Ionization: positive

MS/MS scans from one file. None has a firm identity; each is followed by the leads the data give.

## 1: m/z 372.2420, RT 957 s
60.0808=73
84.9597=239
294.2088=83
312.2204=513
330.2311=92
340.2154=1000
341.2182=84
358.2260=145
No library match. Formula: undetermined. Neutral losses: CH4O to 340.2154, C2H4O2 to 312.2204. Fragments with one fitting formula: 60.0808 C3H10N+.

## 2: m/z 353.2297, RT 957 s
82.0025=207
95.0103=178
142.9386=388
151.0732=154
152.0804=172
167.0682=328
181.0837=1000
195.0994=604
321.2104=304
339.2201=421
Likely formula C18H34O5 ([M+Na]+, ion C18H34NaO5+). Estimated probability 0.79.
Candidates for C18H34O5 [M+Na]+, with the chance of each: 8-(5-octyl-1,2,4-trioxolan-3-yl)octanoic acid, CCCCCCCCC1OOC(CCCCCCCC(=O)O)O1 (0.06); 8-(5-octyltrioxolan-4-yl)octanoic acid, CCCCCCCCC1OOOC1CCCCCCCC(=O)O (0.03); none of these (0.91)
Peak assignments: 95.0103: C3H4NaO2+; 151.0732: C7H12NaO2+; 167.0682: C7H12NaO3+; 181.0837: C8H14NaO3+; 195.0994: C9H16NaO3+

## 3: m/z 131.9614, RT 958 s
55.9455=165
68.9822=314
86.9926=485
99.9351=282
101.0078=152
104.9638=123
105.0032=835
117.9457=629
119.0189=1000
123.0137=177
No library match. Formula: undetermined. Neutral losses: CH4O to 99.9351.
